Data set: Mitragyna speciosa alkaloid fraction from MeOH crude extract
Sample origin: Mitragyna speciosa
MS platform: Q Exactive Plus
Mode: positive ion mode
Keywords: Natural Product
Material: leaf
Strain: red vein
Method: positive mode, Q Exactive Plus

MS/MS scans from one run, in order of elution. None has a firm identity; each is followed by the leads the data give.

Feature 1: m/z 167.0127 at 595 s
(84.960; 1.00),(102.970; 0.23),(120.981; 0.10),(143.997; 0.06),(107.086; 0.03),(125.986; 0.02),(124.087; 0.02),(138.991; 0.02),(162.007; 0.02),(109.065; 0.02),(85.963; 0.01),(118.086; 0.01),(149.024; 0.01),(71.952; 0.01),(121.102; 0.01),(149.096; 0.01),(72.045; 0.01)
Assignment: Likely inorganic or metal-containing ion.

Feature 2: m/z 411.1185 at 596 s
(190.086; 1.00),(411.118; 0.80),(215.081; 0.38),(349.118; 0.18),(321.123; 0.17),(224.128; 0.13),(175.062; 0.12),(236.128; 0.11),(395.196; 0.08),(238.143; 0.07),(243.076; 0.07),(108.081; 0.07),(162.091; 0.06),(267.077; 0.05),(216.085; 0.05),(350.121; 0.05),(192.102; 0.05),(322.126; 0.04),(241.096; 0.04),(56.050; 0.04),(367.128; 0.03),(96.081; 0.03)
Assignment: Fragments with one fitting formula: 108.081 C7H10N+. Ranked ion formulas (unconfirmed): C13H23N4O9S+ (96% of fragment height). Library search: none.

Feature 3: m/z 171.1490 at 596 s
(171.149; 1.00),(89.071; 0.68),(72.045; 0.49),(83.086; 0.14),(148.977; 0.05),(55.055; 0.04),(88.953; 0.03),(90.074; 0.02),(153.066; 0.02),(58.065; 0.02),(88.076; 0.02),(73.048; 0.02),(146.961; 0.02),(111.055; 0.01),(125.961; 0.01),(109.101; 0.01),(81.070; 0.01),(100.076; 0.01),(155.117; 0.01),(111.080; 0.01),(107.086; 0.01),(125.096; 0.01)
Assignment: Likely formula C9H18N2O ([M+H]+, ion C9H19N2O+).
Candidates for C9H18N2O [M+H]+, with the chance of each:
- 3-Cyclohexyl-1,1-dimethylurea, CN(C)C(=O)NC1CCCCC1, p=0.14
- other, p=0.86
Peaks:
- 171.149 = C9H19N2O+ (precursor)
- 89.071 = C3H9N2O+ (loss of C6H10)
- 83.086 = C6H11+ (loss of C3H8N2O)
- 72.045 = C3H6NO+ (loss of C6H13N)
- 55.055 = C4H7+

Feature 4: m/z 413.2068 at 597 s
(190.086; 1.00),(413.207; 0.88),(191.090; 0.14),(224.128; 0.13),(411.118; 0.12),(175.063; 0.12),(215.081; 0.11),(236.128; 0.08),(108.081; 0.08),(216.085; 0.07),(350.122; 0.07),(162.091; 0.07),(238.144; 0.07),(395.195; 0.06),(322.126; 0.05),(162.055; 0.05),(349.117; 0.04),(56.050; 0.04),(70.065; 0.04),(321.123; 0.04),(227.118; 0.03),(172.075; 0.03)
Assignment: [M+H]+ of C23H28N2O5; a weak lead is C=CC1CN2CCC3(O)C(=Nc4cccc(OC)c43)C2CC1C(=COC)C(=O)OC or something close to it. Likely class: Corynanthean-type alkaloids.
Peaks:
- 413.207 = C23H29N2O5+ (precursor)
- 395.195 = C23H27N2O4+ (loss of H2O)
- 238.144 = C13H20NO3+
- 236.128 = C13H18NO3+
- 224.128 = C12H18NO3+
- 215.081 = C12H11N2O2+
- 190.086 = C11H12NO2+
- 175.063 = C10H9NO2+•
- 162.091 = C10H12NO+
- 162.055 = C9H8NO2+
- 108.081 = C7H10N+

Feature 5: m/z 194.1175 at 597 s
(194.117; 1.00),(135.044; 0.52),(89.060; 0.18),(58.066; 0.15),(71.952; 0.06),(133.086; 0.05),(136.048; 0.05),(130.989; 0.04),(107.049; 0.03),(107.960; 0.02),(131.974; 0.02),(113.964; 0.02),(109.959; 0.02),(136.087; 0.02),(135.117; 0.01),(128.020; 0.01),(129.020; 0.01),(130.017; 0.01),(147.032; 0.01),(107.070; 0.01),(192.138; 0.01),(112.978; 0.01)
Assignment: Tentative composition C11H16NO2+. The call may need more than this one scan.
Peaks:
- 194.117 = C11H16NO2+ (precursor)
- 135.044 = C8H7O2+ (loss of C3H9N)
- 107.049 = C7H7O+ (loss of C4H9NO)
- 58.066 = C3H8N+

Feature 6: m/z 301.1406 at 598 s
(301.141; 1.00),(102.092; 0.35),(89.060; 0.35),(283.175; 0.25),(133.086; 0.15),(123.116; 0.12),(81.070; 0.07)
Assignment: Fragments with one fitting formula: 133.086 C6H13O3+, 123.116 C9H15+, 102.092 C5H12NO+, 89.060 C4H9O2+, 81.070 C6H9+. No formula scored well. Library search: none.

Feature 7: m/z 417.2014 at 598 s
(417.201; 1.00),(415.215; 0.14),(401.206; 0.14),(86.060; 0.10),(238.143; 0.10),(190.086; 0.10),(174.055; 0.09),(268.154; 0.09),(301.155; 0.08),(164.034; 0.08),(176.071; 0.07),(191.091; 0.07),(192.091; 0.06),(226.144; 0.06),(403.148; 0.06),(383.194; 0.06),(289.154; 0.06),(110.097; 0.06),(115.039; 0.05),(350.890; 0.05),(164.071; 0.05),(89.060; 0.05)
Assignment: Tentative composition C22H29N2O6+. A better scan would help confirm this.
Peaks:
- 417.201 = C22H29N2O6+ (precursor)
- 301.155 = C17H21N2O3+
- 289.154 = C16H21N2O3+
- 268.154 = C14H22NO4+
- 238.143 = C13H20NO3+
- 226.144 = C12H20NO3+
- 191.091 = C8H15O5+
- 190.086 = C11H12NO2+
- 176.071 = C10H10NO2+
- 174.055 = C10H8NO2+
- 164.071 = C9H10NO2+
- 164.034 = C8H6NO3+
- 115.039 = C5H7O3+
- 110.097 = C7H12N+
- 86.060 = C4H8NO+

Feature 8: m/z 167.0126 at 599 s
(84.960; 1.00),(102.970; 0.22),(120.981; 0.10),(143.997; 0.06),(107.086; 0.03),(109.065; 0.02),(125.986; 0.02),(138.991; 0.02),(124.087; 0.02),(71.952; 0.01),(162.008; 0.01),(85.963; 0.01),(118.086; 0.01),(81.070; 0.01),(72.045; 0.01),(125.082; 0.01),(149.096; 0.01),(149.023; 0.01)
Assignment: Likely inorganic or metal-containing ion.

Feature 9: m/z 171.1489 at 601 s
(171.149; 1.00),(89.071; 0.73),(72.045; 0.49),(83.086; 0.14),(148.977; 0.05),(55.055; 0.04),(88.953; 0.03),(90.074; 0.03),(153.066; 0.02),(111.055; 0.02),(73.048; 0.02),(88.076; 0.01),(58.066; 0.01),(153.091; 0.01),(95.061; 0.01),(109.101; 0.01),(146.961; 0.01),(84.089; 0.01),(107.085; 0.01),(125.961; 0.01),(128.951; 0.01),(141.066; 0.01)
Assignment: Likely formula C9H18N2O ([M+H]+, ion C9H19N2O+).
Candidates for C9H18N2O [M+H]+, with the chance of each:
- 3-Cyclohexyl-1,1-dimethylurea, CN(C)C(=O)NC1CCCCC1, p=0.14
- other, p=0.86
Peaks:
- 171.149 = C9H19N2O+ (precursor)
- 89.071 = C3H9N2O+ (loss of C6H10)
- 83.086 = C6H11+ (loss of C3H8N2O)
- 72.045 = C3H6NO+ (loss of C6H13N)
- 55.055 = C4H7+

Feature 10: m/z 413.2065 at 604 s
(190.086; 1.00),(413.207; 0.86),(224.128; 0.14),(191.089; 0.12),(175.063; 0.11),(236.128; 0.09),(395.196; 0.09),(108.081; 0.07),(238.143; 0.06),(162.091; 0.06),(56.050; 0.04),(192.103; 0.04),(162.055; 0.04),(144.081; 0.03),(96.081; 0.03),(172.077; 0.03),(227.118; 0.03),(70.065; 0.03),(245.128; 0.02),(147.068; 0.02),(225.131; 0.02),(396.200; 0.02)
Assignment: [M+H]+ of C23H28N2O5; a weak lead is C=CC1CN2CCC3(O)C(=Nc4cccc(OC)c43)C2CC1C(=COC)C(=O)OC or something close to it. Likely class: Corynanthean-type alkaloids.
Peaks:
- 413.207 = C23H29N2O5+ (precursor)
- 395.196 = C23H27N2O4+ (loss of H2O)
- 238.143 = C13H20NO3+
- 236.128 = C13H18NO3+
- 224.128 = C12H18NO3+
- 190.086 = C11H12NO2+
- 175.063 = C10H9NO2+•
- 162.091 = C10H12NO+
- 108.081 = C7H10N+
- 56.050 = C3H6N+

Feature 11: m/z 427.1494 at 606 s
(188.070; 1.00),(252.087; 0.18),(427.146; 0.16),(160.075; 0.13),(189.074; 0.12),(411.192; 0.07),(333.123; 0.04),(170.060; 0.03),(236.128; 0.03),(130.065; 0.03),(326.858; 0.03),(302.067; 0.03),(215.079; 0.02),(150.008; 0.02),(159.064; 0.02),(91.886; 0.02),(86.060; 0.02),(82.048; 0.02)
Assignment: Likely formula C22H22N2O7 ([M+H]+, ion C22H23N2O7+). A better scan would help confirm this.
Peaks:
- 427.146 = C22H23N2O7+ (precursor)
- 333.123 = C20H17N2O3+ (loss of C2H6O4)
- 252.087 = C12H14NO5+
- 188.070 = C11H10NO2+
- 160.075 = C10H10NO+

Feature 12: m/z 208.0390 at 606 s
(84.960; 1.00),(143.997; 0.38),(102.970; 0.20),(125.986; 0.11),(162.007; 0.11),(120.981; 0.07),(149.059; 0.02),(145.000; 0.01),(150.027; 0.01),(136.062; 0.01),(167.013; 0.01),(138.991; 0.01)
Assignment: Probably not a sample metabolite as such: calcium adduct ion, CaC7H10N3O2+.

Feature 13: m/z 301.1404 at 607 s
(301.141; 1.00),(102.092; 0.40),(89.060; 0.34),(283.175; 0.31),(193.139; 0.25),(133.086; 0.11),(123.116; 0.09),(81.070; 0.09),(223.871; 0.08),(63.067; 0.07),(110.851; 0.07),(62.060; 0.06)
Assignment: Fragments with one fitting formula: 133.086 C6H13O3+, 123.116 C9H15+, 102.092 C5H12NO+, 89.060 C4H9O2+, 81.070 C6H9+, 62.060 C2H8NO+. No formula scored well. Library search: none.

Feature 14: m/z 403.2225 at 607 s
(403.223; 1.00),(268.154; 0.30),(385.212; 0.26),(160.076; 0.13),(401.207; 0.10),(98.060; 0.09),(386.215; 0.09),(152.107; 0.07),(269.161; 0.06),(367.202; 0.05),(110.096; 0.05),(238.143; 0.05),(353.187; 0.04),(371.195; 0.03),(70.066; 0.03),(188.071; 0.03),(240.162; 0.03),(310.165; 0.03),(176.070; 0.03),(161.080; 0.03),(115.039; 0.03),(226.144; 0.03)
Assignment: Likely formula C22H30N2O5 ([M+H]+, ion C22H31N2O5+).
Peaks:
- 403.223 = C22H31N2O5+ (precursor)
- 385.212 = C22H29N2O4+ (loss of H2O)
- 371.195 = C21H27N2O4+ (loss of CH4O)
- 367.202 = C22H27N2O3+ (loss of 2 H2O)
- 353.187 = C21H25N2O3+ (loss of CH6O2)
- 310.165 = C16H24NO5+ (loss of C6H7N)
- 269.161 = C14H23NO4+•
- 268.154 = C14H22NO4+
- 240.162 = C16H20N2+•
- 238.143 = C13H20NO3+
- 226.144 = C12H20NO3+
- 188.071 = C11H10NO2+
- 176.070 = C10H10NO2+
- 160.076 = C10H10NO+
- 152.107 = C9H14NO+
- 115.039 = C5H7O3+
- 110.096 = C7H12N+
- 98.060 = C5H8NO+
- 70.066 = C4H8N+

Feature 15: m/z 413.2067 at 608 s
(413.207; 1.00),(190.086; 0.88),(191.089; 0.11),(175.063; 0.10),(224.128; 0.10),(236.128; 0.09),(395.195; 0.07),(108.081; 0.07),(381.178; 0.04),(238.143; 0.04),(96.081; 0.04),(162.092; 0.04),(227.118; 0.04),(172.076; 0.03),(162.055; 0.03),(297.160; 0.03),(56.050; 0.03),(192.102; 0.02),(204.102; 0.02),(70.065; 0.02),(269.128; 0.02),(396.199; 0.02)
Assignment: [M+H]+ of C23H28N2O5; a weak lead is C=CC1CN2CCC3(O)C(=Nc4cccc(OC)c43)C2CC1C(=COC)C(=O)OC or something close to it. Likely class: Corynanthean-type alkaloids.
Peaks:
- 413.207 = C23H29N2O5+ (precursor)
- 395.195 = C23H27N2O4+ (loss of H2O)
- 238.143 = C13H20NO3+
- 236.128 = C13H18NO3+
- 227.118 = C14H15N2O+
- 224.128 = C12H18NO3+
- 190.086 = C11H12NO2+
- 175.063 = C10H9NO2+•
- 162.092 = C10H12NO+
- 108.081 = C7H10N+
- 96.081 = C6H10N+
